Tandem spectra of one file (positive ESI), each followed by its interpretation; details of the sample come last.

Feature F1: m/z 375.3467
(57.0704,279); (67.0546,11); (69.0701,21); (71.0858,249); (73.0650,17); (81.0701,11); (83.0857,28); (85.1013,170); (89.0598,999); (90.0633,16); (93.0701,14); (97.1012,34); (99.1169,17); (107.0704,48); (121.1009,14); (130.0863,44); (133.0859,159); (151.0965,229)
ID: Peaks explained: 151.0965 C6H15O4+, 85.1013 C6H13+, 71.0858 C5H11+, 57.0704 C4H9+. [M+H]+ of C22H46O4; a weak lead is 1-[2-[2-(2-butoxyethoxy)ethoxy]ethoxy]dodecane, CCCCCCCCCCCCOCCOCCOCCOCCCC or something close to it. Class: Organooxygen compounds. It comes off at 8.3 min.
Chance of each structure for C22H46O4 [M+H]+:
- 1-[2-[2-(2-butoxyethoxy)ethoxy]ethoxy]dodecane, CCCCCCCCCCCCOCCOCCOCCOCCCC, p=62%
- 2-[2-(2-hexadecoxyethoxy)ethoxy]ethanol, CCCCCCCCCCCCCCCCOCCOCCOCCO, p=9%
- none of these, p=29%

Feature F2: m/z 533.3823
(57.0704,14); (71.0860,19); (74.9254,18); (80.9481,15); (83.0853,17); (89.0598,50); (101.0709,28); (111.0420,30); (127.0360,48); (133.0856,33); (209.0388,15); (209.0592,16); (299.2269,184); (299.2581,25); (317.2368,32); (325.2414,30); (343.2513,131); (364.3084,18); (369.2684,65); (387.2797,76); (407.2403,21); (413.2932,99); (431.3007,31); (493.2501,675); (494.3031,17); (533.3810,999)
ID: Ion formula probably C24H57N2O8S+. Another ion of the same compound would help confirm this. It comes off at 8.4 min.

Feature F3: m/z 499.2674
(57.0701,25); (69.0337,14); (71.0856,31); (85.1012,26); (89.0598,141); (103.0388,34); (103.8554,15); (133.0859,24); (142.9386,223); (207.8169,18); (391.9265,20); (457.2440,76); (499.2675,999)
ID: Low-mass fragments fit 103.0388 C4H7O3+, 89.0598 C4H9O2+, 85.1012 C6H13+, 71.0856 C5H11+, 57.0701 C4H9+. Often a marker: 89.0598 (polyethylene glycol unit); isomers are possible. No formula scored well. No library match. It comes off at 8.3 min.

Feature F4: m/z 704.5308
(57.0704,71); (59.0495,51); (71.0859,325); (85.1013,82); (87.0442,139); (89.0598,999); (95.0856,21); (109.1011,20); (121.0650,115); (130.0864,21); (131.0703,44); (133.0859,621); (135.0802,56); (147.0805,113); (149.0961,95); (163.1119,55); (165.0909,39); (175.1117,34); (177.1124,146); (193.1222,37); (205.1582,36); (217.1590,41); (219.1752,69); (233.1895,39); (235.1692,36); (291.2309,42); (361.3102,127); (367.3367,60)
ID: Tentative formulas, best first: C38H74NO10+ (100% of fragment height). If C38H74NO10+: main product ions: 361.3102 C24H41O2+, 121.0650 C8H9O+, 87.0442 C4H7O2+, 71.0859 C5H11+. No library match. It comes off at 8.2 min.

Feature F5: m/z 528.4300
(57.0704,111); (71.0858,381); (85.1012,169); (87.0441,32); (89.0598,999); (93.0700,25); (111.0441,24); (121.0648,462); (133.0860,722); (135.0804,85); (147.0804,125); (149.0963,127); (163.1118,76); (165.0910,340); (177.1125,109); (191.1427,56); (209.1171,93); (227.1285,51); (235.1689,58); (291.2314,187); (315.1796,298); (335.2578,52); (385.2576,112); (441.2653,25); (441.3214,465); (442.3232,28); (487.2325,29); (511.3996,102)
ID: Low-mass fragments fit 149.0963 C10H13O+, 121.0648 C8H9O+, 89.0598 C4H9O2+, 85.1012 C6H13+, 71.0858 C5H11+. Often a marker: 89.0598 (polyethylene glycol unit); isomers are possible. No formula scored well. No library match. It comes off at 8.4 min.

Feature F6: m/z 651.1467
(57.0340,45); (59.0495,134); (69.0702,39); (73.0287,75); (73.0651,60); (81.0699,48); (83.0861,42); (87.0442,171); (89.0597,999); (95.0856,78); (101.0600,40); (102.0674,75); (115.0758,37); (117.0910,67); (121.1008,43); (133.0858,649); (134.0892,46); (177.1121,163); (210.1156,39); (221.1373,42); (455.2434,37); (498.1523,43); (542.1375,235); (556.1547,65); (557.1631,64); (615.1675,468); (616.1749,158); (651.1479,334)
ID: Low-mass fragments fit 95.0856 C7H11+, 89.0597 C4H9O2+, 87.0442 C4H7O2+, 73.0287 C3H5O2+, 59.0495 C3H7O+. Often a marker: 89.0597 (polyethylene glycol unit); isomers are possible. No formula scored well. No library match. It comes off at 8.2 min.

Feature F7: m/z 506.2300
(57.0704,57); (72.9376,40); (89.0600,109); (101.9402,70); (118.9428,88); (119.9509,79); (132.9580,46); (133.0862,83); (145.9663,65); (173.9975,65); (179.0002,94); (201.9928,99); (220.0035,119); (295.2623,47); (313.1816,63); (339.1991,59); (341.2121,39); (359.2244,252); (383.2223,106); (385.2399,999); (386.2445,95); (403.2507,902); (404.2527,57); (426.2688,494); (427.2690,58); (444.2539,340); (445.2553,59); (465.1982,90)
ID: Low-mass fragments fit 89.0600 C4H9O2+, 57.0704 C4H9+. No formula scored well. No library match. It comes off at 8.2 min.

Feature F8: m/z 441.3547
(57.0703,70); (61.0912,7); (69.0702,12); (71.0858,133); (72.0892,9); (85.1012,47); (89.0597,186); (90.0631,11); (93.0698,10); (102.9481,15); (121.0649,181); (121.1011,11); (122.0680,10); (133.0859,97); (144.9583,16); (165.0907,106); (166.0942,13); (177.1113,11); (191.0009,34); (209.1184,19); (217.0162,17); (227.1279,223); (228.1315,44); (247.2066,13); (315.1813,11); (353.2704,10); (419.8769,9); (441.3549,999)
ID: Ion formula probably C24H50NaO5+. Another ion of the same compound would help confirm this. It comes off at 8.4 min.

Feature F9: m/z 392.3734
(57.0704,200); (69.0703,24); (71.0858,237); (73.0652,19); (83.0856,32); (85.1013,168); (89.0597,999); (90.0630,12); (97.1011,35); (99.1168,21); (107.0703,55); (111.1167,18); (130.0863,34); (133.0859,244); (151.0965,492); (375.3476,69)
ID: Main product ions: 375.3476 C22H47O4+, 151.0965 C6H15O4+, 107.0703 C4H11O3+, 85.1013 C6H13+, 71.0858 C5H11+, 57.0704 C4H9+. Likely 2-[2-(2-hexadecoxyethoxy)ethoxy]ethanol, CCCCCCCCCCCCCCCCOCCOCCOCCO or a close isomer (C22H46O4, [M+NH4]+). Class: Organooxygen compounds. It comes off at 8.4 min.
Chance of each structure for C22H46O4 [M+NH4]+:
- 2-[2-(2-hexadecoxyethoxy)ethoxy]ethanol, CCCCCCCCCCCCCCCCOCCOCCOCCO, p=70%
- none of these, p=30%

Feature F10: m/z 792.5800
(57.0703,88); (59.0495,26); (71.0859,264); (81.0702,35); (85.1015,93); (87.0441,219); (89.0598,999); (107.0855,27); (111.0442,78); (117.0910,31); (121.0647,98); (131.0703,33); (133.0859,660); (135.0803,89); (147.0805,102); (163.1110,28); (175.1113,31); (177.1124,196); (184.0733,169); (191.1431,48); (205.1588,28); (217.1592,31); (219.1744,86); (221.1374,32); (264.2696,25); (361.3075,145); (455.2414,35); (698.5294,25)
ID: Low-mass fragments fit 121.0647 C8H9O+, 89.0598 C4H9O2+, 87.0441 C4H7O2+, 85.1015 C6H13+, 71.0859 C5H11+. Often a marker: 89.0598 (polyethylene glycol unit); isomers are possible. No formula scored well. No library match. It comes off at 8.3 min.

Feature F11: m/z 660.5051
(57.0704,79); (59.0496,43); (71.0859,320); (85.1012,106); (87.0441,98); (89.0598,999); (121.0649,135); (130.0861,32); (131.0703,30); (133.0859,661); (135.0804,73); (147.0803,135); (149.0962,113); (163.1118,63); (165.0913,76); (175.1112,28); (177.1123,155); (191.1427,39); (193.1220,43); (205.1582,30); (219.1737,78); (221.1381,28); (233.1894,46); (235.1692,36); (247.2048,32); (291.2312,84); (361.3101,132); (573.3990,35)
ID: Ion formula probably C36H70NO9+. This spectrum alone may not be enough to confirm it. It comes off at 8.3 min.

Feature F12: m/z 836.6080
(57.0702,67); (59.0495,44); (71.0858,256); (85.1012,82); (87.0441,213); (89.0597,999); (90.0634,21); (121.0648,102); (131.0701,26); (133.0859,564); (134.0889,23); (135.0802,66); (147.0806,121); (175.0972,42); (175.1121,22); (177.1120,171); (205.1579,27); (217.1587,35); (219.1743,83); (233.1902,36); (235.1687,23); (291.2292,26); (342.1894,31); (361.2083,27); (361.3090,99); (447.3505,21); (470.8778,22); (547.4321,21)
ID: Assigned ions: 361.3090 C24H41O2+, 219.1743 C15H23O+, 147.0806 C10H11O+, 121.0648 C8H9O+, 87.0441 C4H7O2+, 71.0858 C5H11+. Ion formula probably C44H86NO13+. It comes off at 8.2 min.

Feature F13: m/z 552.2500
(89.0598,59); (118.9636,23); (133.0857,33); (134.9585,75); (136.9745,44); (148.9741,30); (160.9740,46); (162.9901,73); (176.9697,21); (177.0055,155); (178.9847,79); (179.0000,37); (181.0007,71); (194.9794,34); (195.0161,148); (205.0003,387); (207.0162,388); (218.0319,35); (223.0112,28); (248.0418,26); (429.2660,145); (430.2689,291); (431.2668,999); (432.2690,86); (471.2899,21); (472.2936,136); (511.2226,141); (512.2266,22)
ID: Precursor loses SO3 to 472.2936. Low-mass fragments fit 89.0598 C4H9O2+. No formula scored well. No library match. It comes off at 8.4 min.

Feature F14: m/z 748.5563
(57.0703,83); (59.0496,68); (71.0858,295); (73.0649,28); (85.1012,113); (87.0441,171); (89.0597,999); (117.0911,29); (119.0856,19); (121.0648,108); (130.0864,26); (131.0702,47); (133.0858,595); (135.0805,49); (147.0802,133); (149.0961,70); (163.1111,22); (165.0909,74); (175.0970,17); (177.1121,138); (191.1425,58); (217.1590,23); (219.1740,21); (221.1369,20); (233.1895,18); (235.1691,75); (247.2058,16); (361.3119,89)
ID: Tentative formulas, best first: C40H78NO11+ (96% of fragment height). If C40H78NO11+: fragments: 147.0802 C10H11O+, 87.0441 C4H7O2+, 71.0858 C5H11+. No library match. It comes off at 8.3 min.

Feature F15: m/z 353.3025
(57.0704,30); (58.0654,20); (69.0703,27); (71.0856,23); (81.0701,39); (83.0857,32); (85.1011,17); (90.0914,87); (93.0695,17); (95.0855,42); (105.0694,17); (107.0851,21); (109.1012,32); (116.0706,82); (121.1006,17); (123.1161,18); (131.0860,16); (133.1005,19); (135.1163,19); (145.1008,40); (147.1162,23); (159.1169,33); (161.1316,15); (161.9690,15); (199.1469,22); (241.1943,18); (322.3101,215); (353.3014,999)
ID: Ion formula C20H42NaO3+; adduct and structure open. Another ion of the same compound would help confirm this. It comes off at 8.3 min.

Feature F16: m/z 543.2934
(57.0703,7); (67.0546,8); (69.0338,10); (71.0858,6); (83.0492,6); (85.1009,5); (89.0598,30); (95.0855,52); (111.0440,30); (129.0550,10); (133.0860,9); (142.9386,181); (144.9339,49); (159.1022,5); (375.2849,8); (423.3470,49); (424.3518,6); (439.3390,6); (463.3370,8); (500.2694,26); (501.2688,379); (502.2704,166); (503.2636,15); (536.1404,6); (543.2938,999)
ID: Low-mass fragments fit 111.0440 C6H7O2+, 95.0855 C7H11+, 89.0598 C4H9O2+. No formula scored well. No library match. It comes off at 8.4 min.

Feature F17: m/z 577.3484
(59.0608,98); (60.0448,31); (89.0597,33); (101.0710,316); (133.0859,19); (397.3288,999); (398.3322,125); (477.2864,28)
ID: Low-mass fragments fit 101.0710 C4H9N2O+, 59.0608 C2H7N2+. No formula scored well. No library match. It comes off at 8.4 min.

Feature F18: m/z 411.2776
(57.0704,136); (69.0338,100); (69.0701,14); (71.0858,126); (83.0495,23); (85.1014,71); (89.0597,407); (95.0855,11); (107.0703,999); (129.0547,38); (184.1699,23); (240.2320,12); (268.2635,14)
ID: Assigned ions: 107.0703 C4H11O3+, 89.0597 C4H9O2+. C20H43O6S+; most likely C20H42O6S as [M+H]+. No structure assigned. Class: Organic sulfuric acids and derivatives. It comes off at 8.2 min.
Chance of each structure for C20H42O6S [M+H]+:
- 2-(2-hexadecoxyethoxy)ethyl hydrogen sulfate, CCCCCCCCCCCCCCCCOCCOCCOS(=O)(=O)O, p=39%
- none of these, p=61%

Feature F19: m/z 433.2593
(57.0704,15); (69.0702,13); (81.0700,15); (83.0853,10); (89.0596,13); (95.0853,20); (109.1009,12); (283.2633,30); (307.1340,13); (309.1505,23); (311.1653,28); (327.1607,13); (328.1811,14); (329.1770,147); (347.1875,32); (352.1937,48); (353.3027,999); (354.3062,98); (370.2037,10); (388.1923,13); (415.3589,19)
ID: Precursor loses SO3 to 353.3027. Ion formula probably C20H42NaO6S+. Class: Organic sulfuric acids and derivatives. It comes off at 8.3 min.
Chance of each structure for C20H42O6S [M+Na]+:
- 2-(2-hexadecoxyethoxy)ethyl hydrogen sulfate, CCCCCCCCCCCCCCCCOCCOCCOS(=O)(=O)O, p=44%
- none of these, p=56%

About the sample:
Organism: Mus musculus
Instrument: Q Exactive
Preparation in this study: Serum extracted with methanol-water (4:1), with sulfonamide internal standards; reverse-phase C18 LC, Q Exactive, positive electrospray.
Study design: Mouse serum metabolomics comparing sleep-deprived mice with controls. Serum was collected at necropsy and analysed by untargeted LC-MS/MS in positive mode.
Sample metadata: method: C18 reverse phase, positive mode, Q Exactive; strain: C57BL/6N; treatment: control (no sleep deprivation); health: healthy; extract: methanol-water (4:1); material: serum
Data set: ONR Primary - plasma
